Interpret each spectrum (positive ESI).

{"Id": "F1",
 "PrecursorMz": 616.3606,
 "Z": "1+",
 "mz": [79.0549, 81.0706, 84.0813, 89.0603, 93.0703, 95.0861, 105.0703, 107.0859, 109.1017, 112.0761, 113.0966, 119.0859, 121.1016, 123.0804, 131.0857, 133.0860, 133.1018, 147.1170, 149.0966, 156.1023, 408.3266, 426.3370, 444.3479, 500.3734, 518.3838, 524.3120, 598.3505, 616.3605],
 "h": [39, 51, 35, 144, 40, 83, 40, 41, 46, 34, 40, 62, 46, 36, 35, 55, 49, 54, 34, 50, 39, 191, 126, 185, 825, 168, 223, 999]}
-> Ranked ion formulas (unconfirmed): C31H55NO9P+, score 0.89. If right, neutral C31H54NO9P, [M+H]+. Under C31H55NO9P+: fragments: 598.3505 C31H53NO8P+, 444.3479 C28H46NO3+, 426.3370 C28H44NO2+, 408.3266 C28H42NO+, 156.1023 C8H14NO2+, 149.0966 C10H13O+, 147.1170 C11H15+, 131.0857 C10H11+, 123.0804 C8H11O+, 119.0859 C9H11+, 113.0966 C7H13O+, 112.0761 C6H10NO+, 109.1017 C8H13+, 107.0859 C8H11+, 105.0703 C8H9+, 95.0861 C7H11+, 93.0703 C7H9+, 84.0813 C5H10N+, 81.0706 C6H9+, 79.0549 C6H7+. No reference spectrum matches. Eluted at 11.0 min.

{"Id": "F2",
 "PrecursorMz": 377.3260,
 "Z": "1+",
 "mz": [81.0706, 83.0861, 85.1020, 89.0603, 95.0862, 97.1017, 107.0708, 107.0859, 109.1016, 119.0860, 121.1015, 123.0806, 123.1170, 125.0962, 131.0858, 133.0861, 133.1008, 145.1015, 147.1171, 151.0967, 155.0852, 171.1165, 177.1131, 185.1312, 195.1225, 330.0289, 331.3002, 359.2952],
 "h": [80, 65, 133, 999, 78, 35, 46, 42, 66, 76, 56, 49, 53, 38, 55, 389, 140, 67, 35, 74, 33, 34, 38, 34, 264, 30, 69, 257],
 "annotation": ["C6H9+", "C6H11+", "C6H13+", "", "C7H11+", "", "C4H11O3+", "C8H11+", "C8H13+", "C9H11+", "", "C8H11O+", "C9H15+", "", "C10H11+", "", "", "", "", "C6H15O4+", "", "", "", "", "C8H19O5+", "", "", ""]}
-> Tentatively 2-[2-[2-(2-tridecoxyethoxy)ethoxy]ethoxy]ethanol, CCCCCCCCCCCCCOCCOCCOCCOCCO or a related isomer (C21H44O5, [M+H]+). Class: Organooxygen compounds. Confidence 0.59. Eluted at 11.1 min.
Candidates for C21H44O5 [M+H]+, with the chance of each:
- 2-[2-[2-(2-tridecoxyethoxy)ethoxy]ethoxy]ethanol, CCCCCCCCCCCCCOCCOCCOCCOCCO: 0.59
- none of these: 0.41

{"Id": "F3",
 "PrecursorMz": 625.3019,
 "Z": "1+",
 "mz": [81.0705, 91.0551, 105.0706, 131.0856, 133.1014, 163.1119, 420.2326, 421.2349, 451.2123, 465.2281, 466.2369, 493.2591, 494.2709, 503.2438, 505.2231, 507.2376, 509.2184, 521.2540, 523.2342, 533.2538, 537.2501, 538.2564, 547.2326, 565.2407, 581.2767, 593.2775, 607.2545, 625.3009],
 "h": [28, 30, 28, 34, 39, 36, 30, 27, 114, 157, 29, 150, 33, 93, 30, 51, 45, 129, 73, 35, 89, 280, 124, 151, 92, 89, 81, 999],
 "annotation": ["C6H9+", "C7H7+", "C8H9+", "C10H11+", "", "C11H15O+", "C30H30NO+", "C22H33N2O6+", "C27H31O6+", "C28H33O6+", "", "C30H37O6+", "C33H36NO3+", "C31H35O6+", "C28H31N3O6+•", "C28H33N3O6+•", "C30H29N4O4+", "C29H35N3O6+•", "C31H31N4O4+", "C30H35N3O6+•", "C32H33N4O4+ loss of C4H8O2", "", "", "", "C34H37N4O5+ loss of C2H4O", "C35H37N4O5+ loss of CH4O", "", "C36H41N4O6+ (precursor)"]}
-> Ion C36H41N4O6+, likely [M+H]+ of C36H40N4O6; structure open. Class: Tetrapyrroles and derivatives. A better scan would help confirm this. Confidence 0.79. Eluted at 11.1 min.
Candidates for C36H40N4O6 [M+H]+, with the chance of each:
- C=Cc1c(C)c2cc3nc(c(CC(=O)OC)c4nc(cc5[nH]c(cc1[nH]2)c(C)c5CC)C(C)=C4C(=O)O)C(CCC(=O)OC)C3C: 0.16
- none of these: 0.84

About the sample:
Source given for the study: environmental samples
Instrument: Q Exactive
Preparation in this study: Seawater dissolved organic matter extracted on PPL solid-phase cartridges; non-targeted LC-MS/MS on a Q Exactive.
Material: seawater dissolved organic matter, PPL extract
Extract: PPL solid-phase extraction
Setting: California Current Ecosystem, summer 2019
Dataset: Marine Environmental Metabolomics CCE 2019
